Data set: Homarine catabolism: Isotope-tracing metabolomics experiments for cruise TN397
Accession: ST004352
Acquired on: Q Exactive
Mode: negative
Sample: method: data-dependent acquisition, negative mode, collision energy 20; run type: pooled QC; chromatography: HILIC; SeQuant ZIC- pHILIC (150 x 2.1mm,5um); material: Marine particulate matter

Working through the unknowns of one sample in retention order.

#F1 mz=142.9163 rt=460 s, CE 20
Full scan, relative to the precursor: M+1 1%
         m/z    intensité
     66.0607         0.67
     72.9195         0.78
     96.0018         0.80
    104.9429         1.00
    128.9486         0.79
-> Reads as inorganic or metal-containing ion.

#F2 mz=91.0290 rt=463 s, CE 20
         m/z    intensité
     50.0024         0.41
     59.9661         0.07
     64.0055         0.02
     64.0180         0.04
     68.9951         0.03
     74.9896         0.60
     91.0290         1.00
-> Best ion formula, uncertain: C5H3N2-. Another ion of the same compound would help confirm this.

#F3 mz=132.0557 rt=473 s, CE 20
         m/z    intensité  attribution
     60.0215         0.17
     65.0133         0.17 C3HN2- (C4H5N lost)
     67.0289         0.54 C3H3N2- (C4H3N lost)
     81.0446         0.23
     91.0290         0.70 C5H3N2- (C2H3N lost)
    105.0449         0.31 C6H5N2- (HCN lost)
    132.0557         1.00  precursor
-> Best ion formula, uncertain: C7H6N3-. The call may need more than this one scan.

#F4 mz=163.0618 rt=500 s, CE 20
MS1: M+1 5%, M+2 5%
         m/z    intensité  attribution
     65.0133         0.11 C3HN2- (C4H6N2O lost)
     70.0331         0.06
     82.0398         0.22 C3H4N3- (C4H3NO lost)
     95.0603         0.17 C5H7N2- (C2N2O lost)
     95.0635         0.07
    105.9071         0.07
    115.9505         0.06
    119.0478         0.18   C6H5N3-•
    120.0432         0.11   C5H4N4-•
    120.0555         0.10 C6H6N3- (HNCO lost)
    121.0509         1.00 C5H5N4- (C2H2O lost)
    136.0507         0.20 C6H6N3O- (HCN lost)
    143.0538         0.06
    146.0355         0.07 C7H4N3O- (NH3 lost)
    154.0406         0.06
    158.8474         0.06
    163.0617         0.24  precursor
-> Best ion formula, uncertain: C7H7N4O-. The call may need more than this one scan.

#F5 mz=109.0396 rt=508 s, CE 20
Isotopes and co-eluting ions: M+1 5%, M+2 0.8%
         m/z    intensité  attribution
     50.0025         0.05 C3N- (C2H5NO lost)
     58.0286         0.11
     65.0133         0.03
     66.0907         0.01
     67.0290         1.00 C3H3N2- (C2H2O lost)
     68.0130         0.08 C3H2NO- (C2H3N lost)
     79.0291         0.06 C4H3N2- (CH2O lost)
     81.0445         0.02
     82.0287         0.21 C4H4NO- (HCN lost)
    109.0396         0.39  precursor
-> Best ion formula, uncertain: C5H5N2O-. The call may need more than this one scan.

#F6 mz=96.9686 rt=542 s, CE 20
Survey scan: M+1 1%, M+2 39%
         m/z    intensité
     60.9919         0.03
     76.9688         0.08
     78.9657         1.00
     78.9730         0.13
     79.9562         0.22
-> Reads as inorganic or metal-containing ion.

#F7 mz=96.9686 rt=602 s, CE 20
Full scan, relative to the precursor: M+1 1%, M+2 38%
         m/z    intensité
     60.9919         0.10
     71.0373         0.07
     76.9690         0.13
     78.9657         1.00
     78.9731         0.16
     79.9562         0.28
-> Reads as inorganic or metal-containing ion.

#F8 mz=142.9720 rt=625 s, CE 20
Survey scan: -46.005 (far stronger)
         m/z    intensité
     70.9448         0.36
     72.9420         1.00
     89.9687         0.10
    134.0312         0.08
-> Reads as inorganic or metal-containing ion.

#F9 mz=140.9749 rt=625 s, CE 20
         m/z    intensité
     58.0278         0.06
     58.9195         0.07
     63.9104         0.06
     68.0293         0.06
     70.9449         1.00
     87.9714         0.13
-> Reads as inorganic or metal-containing ion.

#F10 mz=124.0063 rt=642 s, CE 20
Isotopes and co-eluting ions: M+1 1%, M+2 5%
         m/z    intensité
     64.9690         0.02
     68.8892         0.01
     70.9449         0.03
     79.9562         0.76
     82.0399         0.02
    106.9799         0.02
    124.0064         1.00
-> Reads as inorganic or metal-containing ion.

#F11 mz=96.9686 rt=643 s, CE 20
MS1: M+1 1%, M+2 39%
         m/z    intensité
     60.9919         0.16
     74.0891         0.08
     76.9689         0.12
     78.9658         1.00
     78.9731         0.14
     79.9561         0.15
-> Reads as inorganic or metal-containing ion.

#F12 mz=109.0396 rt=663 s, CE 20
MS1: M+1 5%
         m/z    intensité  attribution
     50.0024         0.06 C3N- (C2H5NO lost)
     58.0286         0.08
     65.0134         0.05 C3HN2- (C2H4O lost)
     67.0290         1.00 C3H3N2- (C2H2O lost)
     68.0130         0.11 C3H2NO- (C2H3N lost)
     79.0291         0.05 C4H3N2- (CH2O lost)
     82.0287         0.19 C4H4NO- (HCN lost)
    109.0397         0.56  precursor
-> Best ion formula, uncertain: C5H5N2O-. The call may need more than this one scan.

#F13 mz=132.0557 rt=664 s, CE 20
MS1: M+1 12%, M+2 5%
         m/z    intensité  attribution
     50.0009         0.05
     50.0023         0.09 C3N- (C4H6N2 lost)
     65.0134         0.12 C3HN2- (C4H5N lost)
     67.0290         0.65 C3H3N2- (C4H3N lost)
     81.0447         0.17
     91.0290         1.00 C5H3N2- (C2H3N lost)
    105.0450         0.17 C6H5N2- (HCN lost)
    132.0558         0.55  precursor
-> Best ion formula, uncertain: C7H6N3-. The call may need more than this one scan.

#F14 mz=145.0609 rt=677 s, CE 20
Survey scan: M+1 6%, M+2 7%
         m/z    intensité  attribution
     74.0236         0.22 C2H4NO2- (C3H5NO lost)
     84.0444         0.32 C4H6NO- (CH3NO2 lost)
    101.0597         0.20
    101.0709         0.19 C4H9N2O- (CO2 lost)
    109.0396         0.42 C5H5N2O- (2 H2O lost)
    115.9829         0.08
    118.0400         0.40
    125.0347         0.13
    127.0503         1.00 C5H7N2O2- (H2O lost)
    128.0343         0.35 C5H6NO3- (NH3 lost)
    130.8632         0.08
    145.0609         0.82  precursor
-> C5H9N2O3-; most likely C5H10N2O3 as [M-H]-. No structure assigned.
Candidates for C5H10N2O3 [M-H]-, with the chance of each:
- Ala-gly, CC(N)C(=O)NCC(=O)O (0.13)
- something else (0.87)

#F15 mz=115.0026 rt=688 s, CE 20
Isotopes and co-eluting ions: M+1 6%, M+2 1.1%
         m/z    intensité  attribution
     54.9520         0.03
     59.0127         0.11 C2H3O2- (C2O2 lost)
     71.0127         1.00 C3H3O2- (CO2 lost)
     71.0490         0.07
     94.9779         0.04
     97.9302         0.12
    115.0025         0.06  precursor
-> Tentatively Fumaric acid, O=C(O)C=CC(=O)O (C4H4O4, [M-H]-).
Candidates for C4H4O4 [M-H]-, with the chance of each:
- Fumaric acid, O=C(O)C=CC(=O)O (0.66)
- something else (0.34)

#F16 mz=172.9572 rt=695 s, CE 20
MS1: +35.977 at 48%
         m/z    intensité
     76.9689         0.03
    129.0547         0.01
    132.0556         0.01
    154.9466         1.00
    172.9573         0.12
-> Reads as inorganic or metal-containing ion. A better scan would help confirm this.

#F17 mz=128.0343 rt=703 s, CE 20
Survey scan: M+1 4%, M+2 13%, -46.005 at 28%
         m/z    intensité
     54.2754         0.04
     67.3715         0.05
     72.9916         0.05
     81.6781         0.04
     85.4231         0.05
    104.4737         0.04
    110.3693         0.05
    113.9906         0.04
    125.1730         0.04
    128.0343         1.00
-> Composition C5H6NO3-; not identified further. Another ion of the same compound would help confirm this.

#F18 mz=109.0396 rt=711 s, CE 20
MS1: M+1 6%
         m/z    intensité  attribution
     50.0024         0.06 C3N- (C2H5NO lost)
     58.0286         0.10
     64.0181         0.06 C4H2N- (CH3NO lost)
     67.0290         1.00 C3H3N2- (C2H2O lost)
     68.0129         0.18 C3H2NO- (C2H3N lost)
     76.9326         0.03
     79.0291         0.05 C4H3N2- (CH2O lost)
     82.0286         0.23 C4H4NO- (HCN lost)
    109.0396         0.45  precursor
-> Best ion formula, uncertain: C5H5N2O-. The call may need more than this one scan.

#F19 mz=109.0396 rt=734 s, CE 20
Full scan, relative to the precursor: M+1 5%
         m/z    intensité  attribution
     50.0024         0.04 C3N- (C2H5NO lost)
     58.0287         0.12
     64.0180         0.06 C4H2N- (CH3NO lost)
     65.0132         0.06 C3HN2- (C2H4O lost)
     67.0290         1.00 C3H3N2- (C2H2O lost)
     68.0130         0.08 C3H2NO- (C2H3N lost)
     82.0287         0.22 C4H4NO- (HCN lost)
    109.0397         0.54  precursor
-> Best ion formula, uncertain: C5H5N2O-. The call may need more than this one scan.

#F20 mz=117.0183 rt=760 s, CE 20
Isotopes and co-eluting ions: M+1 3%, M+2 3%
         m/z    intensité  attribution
     58.9562         0.01
     65.0285         0.01
     68.0553         0.01
     73.0283         1.00 C3H5O2- (CO2 lost)
     90.0087         0.02
     95.8735         0.01
     99.0077         0.10 C4H3O3- (H2O lost)
     99.9247         0.09
    117.0183         0.17  precursor
-> Likely Succinic acid, O=C(O)CCC(=O)O (C4H6O4, [M-H]-).
Candidates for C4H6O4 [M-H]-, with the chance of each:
- Succinic acid, O=C(O)CCC(=O)O (0.74)
- something else (0.26)

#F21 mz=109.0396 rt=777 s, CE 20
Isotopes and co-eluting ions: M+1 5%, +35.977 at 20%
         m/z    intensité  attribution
     50.0024         0.05 C3N- (C2H5NO lost)
     58.0287         0.08
     64.0180         0.04
     65.0134         0.05 C3HN2- (C2H4O lost)
     67.0290         1.00 C3H3N2- (C2H2O lost)
     67.0569         0.02
     68.0130         0.10 C3H2NO- (C2H3N lost)
     79.0290         0.03
     81.0446         0.05 C4H5N2- (CO lost)
     82.0287         0.24 C4H4NO- (HCN lost)
    109.0396         0.43  precursor
-> Best ion formula, uncertain: C5H5N2O-. The call may need more than this one scan.

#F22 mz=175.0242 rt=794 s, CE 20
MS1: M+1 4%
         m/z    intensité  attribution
     57.0334         0.85     C3H5O-
     59.0491         0.07     C3H7O-
     69.0334         0.26     C4H5O-
     73.0282         0.06    C3H5O2-
     79.9835         0.02
     85.0283         0.16 C4H5O2- (C2H2O4 lost)
     87.0440         1.00 C4H7O2- (C2O4 lost)
     96.9131         0.03
    101.0233         0.58 C4H5O3- (C2H2O3 lost)
    113.0233         0.39 C5H5O3- (CH2O3 lost)
    114.8750         0.02
    118.1207         0.03
    123.9182         0.02
    131.0340         0.55 C5H7O4- (CO2 lost)
    144.0014         0.02
    148.0506         0.03
    148.9611         0.03
    175.0239         0.12  precursor
-> C6H7O6-; most likely C6H8O6 as [M-H]-. No structure assigned.

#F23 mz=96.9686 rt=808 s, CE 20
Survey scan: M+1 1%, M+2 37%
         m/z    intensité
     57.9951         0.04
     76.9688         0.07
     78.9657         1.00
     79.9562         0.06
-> Reads as inorganic or metal-containing ion.

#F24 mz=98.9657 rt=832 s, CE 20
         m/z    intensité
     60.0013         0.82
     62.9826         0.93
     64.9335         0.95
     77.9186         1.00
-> Reads as inorganic or metal-containing ion.

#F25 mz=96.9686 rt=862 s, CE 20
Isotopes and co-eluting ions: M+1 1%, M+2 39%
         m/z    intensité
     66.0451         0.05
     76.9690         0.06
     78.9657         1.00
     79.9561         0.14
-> Reads as inorganic or metal-containing ion.
